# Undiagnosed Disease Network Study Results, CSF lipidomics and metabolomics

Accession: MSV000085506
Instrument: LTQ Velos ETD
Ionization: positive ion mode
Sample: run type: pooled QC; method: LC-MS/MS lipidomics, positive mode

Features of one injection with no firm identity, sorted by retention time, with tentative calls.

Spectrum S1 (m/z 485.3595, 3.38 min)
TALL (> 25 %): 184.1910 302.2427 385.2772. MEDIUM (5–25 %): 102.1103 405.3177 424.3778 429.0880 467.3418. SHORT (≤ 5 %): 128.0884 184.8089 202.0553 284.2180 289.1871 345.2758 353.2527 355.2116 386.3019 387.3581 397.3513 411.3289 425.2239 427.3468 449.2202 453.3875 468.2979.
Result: Composition C26H49N2O6+; not identified further. A better scan would help confirm this.

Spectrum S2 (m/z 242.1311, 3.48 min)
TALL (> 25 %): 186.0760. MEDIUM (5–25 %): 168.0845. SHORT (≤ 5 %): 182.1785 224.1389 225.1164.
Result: Composition C13H21ClNO+; not identified further. A better scan would help confirm this. Some main peaks are unassigned, so the spectrum may be mixed.

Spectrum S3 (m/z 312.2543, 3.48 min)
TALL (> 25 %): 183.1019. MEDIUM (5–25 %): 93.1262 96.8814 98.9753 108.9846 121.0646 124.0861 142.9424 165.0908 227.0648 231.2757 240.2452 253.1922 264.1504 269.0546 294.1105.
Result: Composition C18H34NO3+; not identified further. A better scan would help confirm this.
Ranked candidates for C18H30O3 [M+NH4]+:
8-(5-hexylfuran-2-yl)octanoic acid, CCCCCCc1ccc(CCCCCCCC(=O)O)o1: 0.07
none of these: 0.93
Peak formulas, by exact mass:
121.0646 C8H9O+
165.0908 C10H13O2+
183.1019 C10H15O3+

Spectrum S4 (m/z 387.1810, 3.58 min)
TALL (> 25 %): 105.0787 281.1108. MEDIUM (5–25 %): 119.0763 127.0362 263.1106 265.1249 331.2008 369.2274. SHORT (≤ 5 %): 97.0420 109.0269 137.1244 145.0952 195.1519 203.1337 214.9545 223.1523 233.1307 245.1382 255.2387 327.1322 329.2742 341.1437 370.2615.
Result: Best ion formula, uncertain: C22H27O6+. A better scan would help confirm this. Some main peaks are unassigned, so the spectrum may be mixed.

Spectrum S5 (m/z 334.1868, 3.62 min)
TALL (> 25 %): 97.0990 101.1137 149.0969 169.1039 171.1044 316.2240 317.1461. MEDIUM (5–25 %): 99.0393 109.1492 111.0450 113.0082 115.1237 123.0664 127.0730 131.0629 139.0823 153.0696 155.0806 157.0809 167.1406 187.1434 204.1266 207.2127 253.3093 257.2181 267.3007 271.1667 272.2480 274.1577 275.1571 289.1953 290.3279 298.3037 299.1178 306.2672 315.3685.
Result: By mass alone: 115.1237 C6H15N2+, 111.0450 C6H7O2+.

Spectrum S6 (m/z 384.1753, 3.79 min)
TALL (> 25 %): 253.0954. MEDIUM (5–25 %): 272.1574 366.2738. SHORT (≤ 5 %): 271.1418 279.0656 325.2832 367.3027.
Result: Best ion formula, uncertain: C21H26N3O2S+.

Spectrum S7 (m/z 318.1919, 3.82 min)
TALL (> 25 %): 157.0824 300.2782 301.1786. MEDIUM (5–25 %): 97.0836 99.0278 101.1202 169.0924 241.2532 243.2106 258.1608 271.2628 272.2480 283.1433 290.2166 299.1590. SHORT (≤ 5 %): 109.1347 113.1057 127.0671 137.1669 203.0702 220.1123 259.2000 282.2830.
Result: Composition C15H28NO6+; not identified further. A better scan would help confirm this.

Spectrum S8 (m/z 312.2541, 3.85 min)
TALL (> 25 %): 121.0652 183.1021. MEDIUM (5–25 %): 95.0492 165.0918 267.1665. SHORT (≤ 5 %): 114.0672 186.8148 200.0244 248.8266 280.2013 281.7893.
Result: [M+NH4]+ of C18H30O3; a weak lead is NP-40, CC(C)(C)CC(C)(C)c1ccc(OCCOCCO)cc1 or something close to it.
Ranked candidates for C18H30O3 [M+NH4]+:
NP-40, CC(C)(C)CC(C)(C)c1ccc(OCCOCCO)cc1: 0.44
none of these: 0.56
Peak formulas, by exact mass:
95.0492 C6H7O+
121.0652 C8H9O+
165.0918 C10H13O2+
183.1021 C10H15O3+

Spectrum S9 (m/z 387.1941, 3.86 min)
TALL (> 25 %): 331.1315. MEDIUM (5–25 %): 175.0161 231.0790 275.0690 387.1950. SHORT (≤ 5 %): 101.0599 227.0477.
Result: Neutral losses: C4H8 to 331.1315. Tentative formulas, best first: C19H32O6P+ (score 0.56, explains 100%); C24H28NaO3+ (score 0.09, explains 100%). If C19H32O6P+: peaks explained: 331.1315 C15H24O6P+, 275.0690 C11H16O6P+, 231.0790 C10H16O4P+, 175.0161 C6H8O4P+.

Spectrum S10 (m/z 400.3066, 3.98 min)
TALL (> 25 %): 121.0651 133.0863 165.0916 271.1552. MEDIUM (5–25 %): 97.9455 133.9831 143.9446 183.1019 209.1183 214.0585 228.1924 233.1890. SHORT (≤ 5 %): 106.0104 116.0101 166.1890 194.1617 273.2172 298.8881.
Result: [M+NH4]+ of C22H38O5; a weak lead is Triton X-45(n=4), CC(C)(C)CC(C)(C)c1ccc(OCCOCCOCCOCCO)cc1 or something close to it.
Ranked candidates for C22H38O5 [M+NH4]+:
Triton X-45(n=4), CC(C)(C)CC(C)(C)c1ccc(OCCOCCOCCOCCO)cc1: 0.42
CCCCCC(C)(C)c1ccc(OCCOCCOCCOCCO)cc1: 0.04
none of these: 0.54
Peak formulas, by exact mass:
121.0651 C8H9O+
165.0916 C10H13O2+
183.1019 C10H15O3+
209.1183 C12H17O3+
271.1552 C14H23O5+

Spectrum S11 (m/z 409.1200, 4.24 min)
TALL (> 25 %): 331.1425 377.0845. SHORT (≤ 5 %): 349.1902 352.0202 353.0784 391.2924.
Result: Likely metal adduct ion. A better scan would help confirm this.

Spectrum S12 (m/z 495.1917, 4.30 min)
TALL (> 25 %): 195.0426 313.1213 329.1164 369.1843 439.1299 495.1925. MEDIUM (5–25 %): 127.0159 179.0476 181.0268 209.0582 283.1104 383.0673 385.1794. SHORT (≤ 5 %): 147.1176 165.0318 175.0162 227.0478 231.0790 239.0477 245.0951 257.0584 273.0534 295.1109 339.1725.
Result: Neutral losses: C4H8 to 439.1299. Tentative formulas, best first: C21H37O9P2+ (score 0.83, explains 100%). The first would be C21H36O9P2 as [M+H]+. If C21H37O9P2+: peaks explained: 439.1299 C17H29O9P2+, 385.1794 C19H30O6P+, 383.0673 C13H21O9P2+, 369.1843 C19H30O5P+, 329.1164 C15H22O6P+, 313.1213 C15H22O5P+, 283.1104 C14H20O4P+, 273.0534 C11H14O6P+, 227.0478 C10H12O4P+, 209.0582 C7H14O5P+, 195.0426 C6H12O5P+, 181.0268 C5H10O5P+, 179.0476 C6H12O4P+, 127.0159 C2H8O4P+.

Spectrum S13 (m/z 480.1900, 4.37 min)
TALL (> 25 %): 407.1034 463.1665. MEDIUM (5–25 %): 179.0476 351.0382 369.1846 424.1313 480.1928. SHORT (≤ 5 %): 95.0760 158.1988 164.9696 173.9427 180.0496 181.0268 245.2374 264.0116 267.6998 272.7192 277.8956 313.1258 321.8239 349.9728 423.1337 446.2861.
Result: Tentative formulas, best first: C23H31ClN3O6+ (score 0.13, explains 64%).

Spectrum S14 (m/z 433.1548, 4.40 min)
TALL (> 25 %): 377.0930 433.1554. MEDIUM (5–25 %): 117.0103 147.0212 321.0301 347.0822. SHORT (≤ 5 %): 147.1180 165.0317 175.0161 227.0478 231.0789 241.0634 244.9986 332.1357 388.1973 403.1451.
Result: Best ion formula, uncertain: C19H31O7P2+.
Ranked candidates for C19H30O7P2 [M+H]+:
CC(C)(C)c1ccc(OP2(=O)OCC3(COP(=O)(O)C3)CO2)c(C(C)(C)C)c1 (in silico): 0.16
none of these: 0.84
Peak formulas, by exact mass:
147.0212 C5H8O3P+
165.0317 C5H10O4P+
175.0161 C6H8O4P+
321.0301 C11H15O7P2+
347.0822 C14H21O6P2+ loss of C5H10O
377.0930 C15H23O7P2+ loss of C4H8
433.1554 C19H31O7P2+ precursor

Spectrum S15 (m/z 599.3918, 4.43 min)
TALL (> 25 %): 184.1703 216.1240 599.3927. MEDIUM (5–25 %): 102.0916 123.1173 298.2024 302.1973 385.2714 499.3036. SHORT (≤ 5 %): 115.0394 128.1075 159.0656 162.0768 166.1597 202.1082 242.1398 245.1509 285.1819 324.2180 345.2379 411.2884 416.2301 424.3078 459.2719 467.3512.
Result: Tentative formulas, best first: C31H55N2O9+ (score 0.58, explains 98%). If C31H55N2O9+: fragment formulas: 499.3036 C25H43N2O8+, 467.3512 C26H47N2O5+, 459.2719 C22H39N2O8+, 416.2301 C20H34NO8+, 385.2714 C20H37N2O5+, 302.1973 C15H28NO5+, 298.2024 C16H28NO4+, 242.1398 C12H20NO4+, 216.1240 C10H18NO4+, 202.1082 C9H16NO4+, 184.1703 C11H22NO+, 166.1597 C11H20N+, 123.1173 C9H15+, 102.0916 C5H12NO+.
